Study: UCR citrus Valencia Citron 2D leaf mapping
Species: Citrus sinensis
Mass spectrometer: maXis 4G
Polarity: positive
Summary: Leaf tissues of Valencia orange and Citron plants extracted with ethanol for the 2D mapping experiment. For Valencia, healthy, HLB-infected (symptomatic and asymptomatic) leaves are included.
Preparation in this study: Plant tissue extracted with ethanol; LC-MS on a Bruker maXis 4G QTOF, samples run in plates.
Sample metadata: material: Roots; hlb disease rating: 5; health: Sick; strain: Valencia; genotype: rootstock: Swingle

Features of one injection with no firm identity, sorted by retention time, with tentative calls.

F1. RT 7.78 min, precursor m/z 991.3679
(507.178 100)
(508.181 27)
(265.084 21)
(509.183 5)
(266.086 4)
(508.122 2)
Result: Tentative composition C60H56NaO12+. Likely class: Coumarins and derivatives.

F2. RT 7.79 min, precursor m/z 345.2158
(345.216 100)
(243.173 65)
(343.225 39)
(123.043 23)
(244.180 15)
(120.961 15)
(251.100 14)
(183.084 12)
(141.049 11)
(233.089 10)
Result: Tentative composition C16H35NaO4P+. A better scan would help confirm this.

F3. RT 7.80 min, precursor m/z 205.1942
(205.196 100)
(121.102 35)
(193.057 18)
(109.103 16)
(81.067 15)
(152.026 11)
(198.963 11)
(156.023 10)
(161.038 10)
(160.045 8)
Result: Composition C15H25+; not identified further. A better scan would help confirm this.

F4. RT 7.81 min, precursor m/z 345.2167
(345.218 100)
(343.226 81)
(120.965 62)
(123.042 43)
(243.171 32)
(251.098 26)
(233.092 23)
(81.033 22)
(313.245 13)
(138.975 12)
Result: Tentative composition C16H35NaO4P+. A better scan would help confirm this.

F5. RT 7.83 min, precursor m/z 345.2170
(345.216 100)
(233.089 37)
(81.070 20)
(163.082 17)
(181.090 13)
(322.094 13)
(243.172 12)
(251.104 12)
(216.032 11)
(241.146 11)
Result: Composition C16H35NaO4P+; not identified further. A better scan would help confirm this.

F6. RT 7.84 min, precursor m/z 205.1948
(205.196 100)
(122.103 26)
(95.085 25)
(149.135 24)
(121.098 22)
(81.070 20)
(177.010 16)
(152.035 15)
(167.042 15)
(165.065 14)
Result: Tentative composition C15H25+. Much of the strong signal is not assigned to this ion.

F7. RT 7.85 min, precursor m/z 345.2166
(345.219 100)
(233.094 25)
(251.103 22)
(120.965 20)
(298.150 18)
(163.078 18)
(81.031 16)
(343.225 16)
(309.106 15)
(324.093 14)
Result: Tentative composition C16H35NaO4P+. A better scan would help confirm this. Much of the strong signal is not assigned to this ion.

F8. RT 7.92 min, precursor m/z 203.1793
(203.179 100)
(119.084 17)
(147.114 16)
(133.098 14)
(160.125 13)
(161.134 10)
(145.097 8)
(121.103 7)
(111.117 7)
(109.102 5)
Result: Composition C15H23+; not identified further.

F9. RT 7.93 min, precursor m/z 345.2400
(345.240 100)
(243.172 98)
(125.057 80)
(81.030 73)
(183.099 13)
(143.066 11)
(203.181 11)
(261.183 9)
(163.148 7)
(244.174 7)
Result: Ion C20H34NaO3+, likely [M+Na]+ of C20H34O3; structure open.
Candidates for C20H34O3 [M+Na]+, with the chance of each: CC(C)CC(=O)OC1CC2(C)OC(C)(C)C1CC1C(C)CCC12: 0.11; CC1=CCC2(C)CCC(O)(C(C)C)C2C(OC(=O)CC(C)C)C1: 0.05; CCC(C)C(=O)OC(C)(C)C12CC3CC(C1)C(C(C)(C)O)(C3)C2: 0.04; other: 0.80

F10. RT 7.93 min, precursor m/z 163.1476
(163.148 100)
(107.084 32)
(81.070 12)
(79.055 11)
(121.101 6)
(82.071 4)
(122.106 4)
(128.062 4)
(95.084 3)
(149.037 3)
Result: Tentative composition C12H19+. A better scan would help confirm this.

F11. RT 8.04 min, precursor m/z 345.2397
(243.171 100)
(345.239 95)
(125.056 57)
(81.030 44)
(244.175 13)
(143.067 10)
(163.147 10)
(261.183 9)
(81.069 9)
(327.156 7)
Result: Ion C20H34NaO3+, likely [M+Na]+ of C20H34O3; structure open.
Candidates for C20H34O3 [M+Na]+, with the chance of each: CC(C)CC(=O)OC1CC2(C)OC(C)(C)C1CC1C(C)CCC12: 0.11; CC1=CCC2(C)CCC(O)(C(C)C)C2C(OC(=O)CC(C)C)C1: 0.05; CCC(C)C(=O)OC(C)(C)C12CC3CC(C1)C(C(C)(C)O)(C3)C2: 0.04; other: 0.80

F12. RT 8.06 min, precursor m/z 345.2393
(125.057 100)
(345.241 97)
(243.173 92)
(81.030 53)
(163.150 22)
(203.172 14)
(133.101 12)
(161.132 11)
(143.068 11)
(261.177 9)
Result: Ion C20H34NaO3+, likely [M+Na]+ of C20H34O3; structure open.
Candidates for C20H34O3 [M+Na]+, with the chance of each: CC(C)CC(=O)OC1CC2(C)OC(C)(C)C1CC1C(C)CCC12: 0.11; CC1=CCC2(C)CCC(O)(C(C)C)C2C(OC(=O)CC(C)C)C1: 0.05; CCC(C)C(=O)OC(C)(C)C12CC3CC(C1)C(C(C)(C)O)(C3)C2: 0.04; other: 0.80

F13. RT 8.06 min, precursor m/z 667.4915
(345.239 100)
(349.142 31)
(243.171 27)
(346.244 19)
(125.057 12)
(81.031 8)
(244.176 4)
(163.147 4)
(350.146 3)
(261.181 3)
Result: Tentative composition C40H68NaO6+.

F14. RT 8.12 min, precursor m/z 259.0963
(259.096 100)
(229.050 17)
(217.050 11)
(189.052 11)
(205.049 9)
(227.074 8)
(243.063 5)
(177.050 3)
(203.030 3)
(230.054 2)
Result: Composition C15H15O4+; not identified further. A better scan would help confirm this.
Candidates for C15H14O4 [M+H]+, with the chance of each: 5-Methoxyseselin, COc1cc2c(c3oc(=O)ccc13)C=CC(C)(C)O2: 0.09; 5-hydroxy-2,2,8-trimethylpyrano[3,2-g]chromen-6-one, Cc1cc(=O)c2c(O)c3c(cc2o1)OC(C)(C)C=C3: 0.06; Ptaeroxylin, CC1=CCc2c(cc3oc(C)cc(=O)c3c2O)OC1: 0.04; other: 0.81

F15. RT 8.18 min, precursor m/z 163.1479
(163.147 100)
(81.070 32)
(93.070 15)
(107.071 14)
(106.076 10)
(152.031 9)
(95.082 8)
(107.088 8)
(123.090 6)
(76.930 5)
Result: Composition C12H19+; not identified further.

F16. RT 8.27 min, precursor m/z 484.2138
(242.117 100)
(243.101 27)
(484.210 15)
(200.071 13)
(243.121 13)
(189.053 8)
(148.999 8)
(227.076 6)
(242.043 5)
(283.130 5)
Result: Tentative composition C30H30NO5+. A better scan would help confirm this.

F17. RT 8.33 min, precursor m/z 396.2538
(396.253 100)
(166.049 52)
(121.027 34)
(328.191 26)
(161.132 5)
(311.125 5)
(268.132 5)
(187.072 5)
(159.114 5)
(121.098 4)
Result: Ion C25H34NO3+, likely [M+H]+ of C25H33NO3; structure open. A better scan would help confirm this.

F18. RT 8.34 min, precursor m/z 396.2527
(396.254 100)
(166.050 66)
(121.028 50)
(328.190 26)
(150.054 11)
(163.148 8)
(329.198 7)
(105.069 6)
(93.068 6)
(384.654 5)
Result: Assigned ions: 328.190 C20H26NO3+, 166.050 C8H8NO3+, 150.054 C8H8NO2+, 121.028 C7H5O2+. Tentative composition C25H34NO3+.

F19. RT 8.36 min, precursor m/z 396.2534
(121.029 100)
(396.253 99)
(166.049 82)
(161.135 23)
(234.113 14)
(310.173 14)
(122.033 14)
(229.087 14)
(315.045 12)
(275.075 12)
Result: Fragment formulas: 166.049 C8H8NO3+, 121.029 C7H5O2+. Tentative composition C25H34NO3+.
Candidates for C25H33NO3 [M+H]+, with the chance of each: N-(3-acetylphenyl)-4-decoxybenzamide, CCCCCCCCCCOc1ccc(C(=O)Nc2cccc(C(C)=O)c2)cc1: 0.13; other: 0.87

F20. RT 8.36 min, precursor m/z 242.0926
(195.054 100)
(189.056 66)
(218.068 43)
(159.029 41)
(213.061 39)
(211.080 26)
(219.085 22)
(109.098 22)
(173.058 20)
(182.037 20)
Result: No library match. Formula: undetermined.

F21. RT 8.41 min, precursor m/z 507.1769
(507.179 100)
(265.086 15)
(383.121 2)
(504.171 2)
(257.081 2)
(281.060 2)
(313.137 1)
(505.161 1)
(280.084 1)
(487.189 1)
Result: Tentative composition C30H28NaO6+. A better scan would help confirm this.

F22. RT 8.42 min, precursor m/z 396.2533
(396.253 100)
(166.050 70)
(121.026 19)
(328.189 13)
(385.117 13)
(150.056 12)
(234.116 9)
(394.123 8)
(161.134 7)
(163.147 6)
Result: Ion C25H34NO3+, likely [M+H]+ of C25H33NO3; structure open. A better scan would help confirm this.

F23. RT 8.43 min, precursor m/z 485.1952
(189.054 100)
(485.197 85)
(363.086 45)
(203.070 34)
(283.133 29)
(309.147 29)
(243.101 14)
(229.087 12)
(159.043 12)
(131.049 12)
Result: Ion C30H29O6+, likely [M+H]+ of C30H28O6; structure open. Likely class: Coumarins and derivatives.

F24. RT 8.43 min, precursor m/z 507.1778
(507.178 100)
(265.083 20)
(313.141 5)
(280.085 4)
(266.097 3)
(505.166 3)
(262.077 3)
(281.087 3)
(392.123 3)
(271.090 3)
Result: Tentative composition C30H28NaO6+. A better scan would help confirm this.

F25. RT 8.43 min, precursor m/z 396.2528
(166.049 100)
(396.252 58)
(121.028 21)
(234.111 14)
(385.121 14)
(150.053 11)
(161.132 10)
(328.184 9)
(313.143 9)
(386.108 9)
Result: Tentative composition C25H34NO3+. A better scan would help confirm this.

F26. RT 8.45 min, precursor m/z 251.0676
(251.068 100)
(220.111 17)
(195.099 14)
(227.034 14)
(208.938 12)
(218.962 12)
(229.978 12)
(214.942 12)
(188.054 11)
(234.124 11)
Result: Composition C14H12NaO3+; not identified further. This ion alone may not settle the call. Much of the strong signal is not assigned to this ion.

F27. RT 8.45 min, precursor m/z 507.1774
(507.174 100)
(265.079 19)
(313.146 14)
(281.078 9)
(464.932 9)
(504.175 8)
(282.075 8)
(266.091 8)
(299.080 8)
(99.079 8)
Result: Tentative composition C30H28NaO6+. A better scan would help confirm this.

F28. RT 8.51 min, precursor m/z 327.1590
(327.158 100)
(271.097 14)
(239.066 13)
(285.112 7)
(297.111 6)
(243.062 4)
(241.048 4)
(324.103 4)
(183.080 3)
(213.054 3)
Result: Peaks explained: 297.111 C18H17O4+, 285.112 C17H17O4+, 271.097 C16H15O4+, 241.048 C14H9O4+. Tentative composition C20H23O4+.

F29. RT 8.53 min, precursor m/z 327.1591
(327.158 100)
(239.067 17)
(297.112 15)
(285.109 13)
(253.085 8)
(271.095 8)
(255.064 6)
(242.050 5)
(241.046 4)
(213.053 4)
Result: Ion C20H23O4+, likely [M+H]+ of C20H22O4; structure open.
Candidates for C20H22O4 [M+H]+, with the chance of each: Dentatin, C=CC(C)(C)c1c2c(c(OC)c3ccc(=O)oc13)C=CC(C)(C)O2: 0.31; C=CC(C)(C)c1c(OC)c2c(c3ccc(=O)oc13)OC(C)(C)C=C2: 0.18; Pulverochromenol, CC(C)=CCc1c2c(cc3c(=O)cc(CO)oc13)C=CC(C)(C)O2: 0.09; other: 0.42

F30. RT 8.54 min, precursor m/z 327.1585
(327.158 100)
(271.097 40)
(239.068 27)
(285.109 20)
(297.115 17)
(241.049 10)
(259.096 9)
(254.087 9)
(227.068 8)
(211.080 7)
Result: Composition C20H23O4+; not identified further. A better scan would help confirm this.

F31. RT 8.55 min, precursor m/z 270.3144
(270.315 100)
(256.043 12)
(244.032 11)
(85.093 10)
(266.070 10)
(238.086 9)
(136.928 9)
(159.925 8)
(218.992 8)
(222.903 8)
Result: Composition C18H40N+; not identified further. A better scan would help confirm this.

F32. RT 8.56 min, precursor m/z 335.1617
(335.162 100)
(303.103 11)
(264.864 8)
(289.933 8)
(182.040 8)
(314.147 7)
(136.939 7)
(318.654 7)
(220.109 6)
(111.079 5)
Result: Tentative composition C20H24NaO3+. This ion alone may not settle the call.

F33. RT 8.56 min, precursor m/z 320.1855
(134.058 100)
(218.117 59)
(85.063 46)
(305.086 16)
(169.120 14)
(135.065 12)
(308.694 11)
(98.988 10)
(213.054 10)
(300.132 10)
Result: Peaks explained: 218.117 C13H16NO2+, 135.065 C5H11O4+, 85.063 C5H9O+. Ion C18H26NO4+, likely [M+H]+ of C18H25NO4; structure open.

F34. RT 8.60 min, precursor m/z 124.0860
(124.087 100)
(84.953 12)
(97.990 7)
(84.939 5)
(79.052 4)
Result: Tentative composition C6H10N3+. A better scan would help confirm this.
